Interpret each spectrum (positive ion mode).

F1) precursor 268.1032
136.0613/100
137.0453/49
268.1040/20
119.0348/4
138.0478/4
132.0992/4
[M+H]+ of C10H13N5O4, probably Adenosine, Nc1ncnc2c1ncn2C1OC(CO)C(O)C1O. Likely class: Purine nucleosides. Confidence 0.83. RT = 32 s.
Chance of each structure for C10H13N5O4 [M+H]+: Adenosine, Nc1ncnc2c1ncn2C1OC(CO)C(O)C1O, p=0.83; not listed, p=0.17

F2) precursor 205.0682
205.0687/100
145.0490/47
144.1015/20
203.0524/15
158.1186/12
Tentative composition C6H14NaO6+. Confidence 0.72. RT = 33 s.
Chance of each structure for C6H14O6 [M+Na]+: Mannitol, OCC(O)C(O)C(O)C(O)CO, p=0.14; not listed, p=0.86

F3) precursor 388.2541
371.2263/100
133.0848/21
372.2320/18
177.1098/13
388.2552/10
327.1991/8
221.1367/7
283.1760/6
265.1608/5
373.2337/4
Assigned ions: 371.2263 C16H35O9+, 327.1991 C14H31O8+, 133.0848 C6H13O3+. [M+NH4]+ of C16H34O9, probably Octaethylene glycol, OCCOCCOCCOCCOCCOCCOCCOCCO. Likely class: Organooxygen compounds. Confidence 0.89. RT = 210 s.
Chance of each structure for C16H34O9 [M+NH4]+: Octaethylene glycol, OCCOCCOCCOCCOCCOCCOCCOCCO, p=0.89; not listed, p=0.11

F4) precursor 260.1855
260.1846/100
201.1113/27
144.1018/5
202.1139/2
Tentative composition C13H26NO4+. A better scan would help confirm this. Confidence 0.83. RT = 235 s

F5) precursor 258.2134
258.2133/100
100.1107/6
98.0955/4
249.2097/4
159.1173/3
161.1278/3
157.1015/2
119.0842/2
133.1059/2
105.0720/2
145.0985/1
By mass alone: 100.1107 C6H14N+. RT = 249 s

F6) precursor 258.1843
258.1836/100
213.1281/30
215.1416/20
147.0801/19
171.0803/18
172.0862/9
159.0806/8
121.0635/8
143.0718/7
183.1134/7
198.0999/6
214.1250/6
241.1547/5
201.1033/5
[M+H]+ of C17H23NO; best candidate, uncertain: 3-Methoxymorphinan, COc1ccc2c(c1)C13CCCCC1C(C2)NCC3. Likely class: Morphinans. Confidence 0.50. RT = 287 s.
Chance of each structure for C17H23NO [M+H]+: 3-Methoxymorphinan, COc1ccc2c(c1)C13CCCCC1C(C2)NCC3, p=0.50; COc1ccc2c(c1)C13CCCCC1(CCN3)CC2, p=0.05; Cc1cc(O)cc2c1CC1NCCC23CCCCC13, p=0.04; Cc1c(O)ccc2c1CC1NCCC23CCCCC13, p=0.03; not listed, p=0.38

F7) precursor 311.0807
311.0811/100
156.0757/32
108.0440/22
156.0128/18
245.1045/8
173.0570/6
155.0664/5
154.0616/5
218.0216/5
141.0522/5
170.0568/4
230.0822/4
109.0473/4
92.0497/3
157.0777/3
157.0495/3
[M+H]+ of C12H14N4O4S, probably Sulfadimethoxine, COc1cc(NS(=O)(=O)c2ccc(N)cc2)nc(OC)n1. Likely class: Benzene and substituted derivatives. Confidence 0.78. RT = 288 s.
Chance of each structure for C12H14N4O4S [M+H]+: Sulfadimethoxine, COc1cc(NS(=O)(=O)c2ccc(N)cc2)nc(OC)n1, p=0.78; sulphamoprine, COc1cc(OC)nc(NS(=O)(=O)c2ccc(N)cc2)n1, p=0.09; Sulfadoxine, COc1ncnc(NS(=O)(=O)c2ccc(N)cc2)c1OC, p=0.05; not listed, p=0.08

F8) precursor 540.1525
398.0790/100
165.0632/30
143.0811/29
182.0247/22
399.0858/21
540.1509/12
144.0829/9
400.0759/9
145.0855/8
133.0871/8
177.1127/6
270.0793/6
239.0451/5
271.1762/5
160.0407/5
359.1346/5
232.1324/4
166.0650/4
[M+Na]+ of C23H27N5O7S; probably piperacillin, CCN1CCN(C(=O)NC(C(=O)NC2C(=O)N3C2SC(C)(C)C3C(=O)O)c2ccccc2)C(=O)C1=O or a near isomer. Likely class: Carboxylic acids and derivatives. Confidence 0.85. RT = 303 s.
Chance of each structure for C23H27N5O7S [M+Na]+: piperacillin, CCN1CCN(C(=O)NC(C(=O)NC2C(=O)N3C2SC(C)(C)C3C(=O)O)c2ccccc2)C(=O)C1=O, p=0.85; not listed, p=0.15

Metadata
Species: Homo sapiens
Mass spectrometer: maXis
This injection: extract: ethyl acetate:methanol:water 2:2:1; clinical group: cystic fibrosis; material: lung tissue
Study: Cystic Fibrosis Human lung tissue
Repository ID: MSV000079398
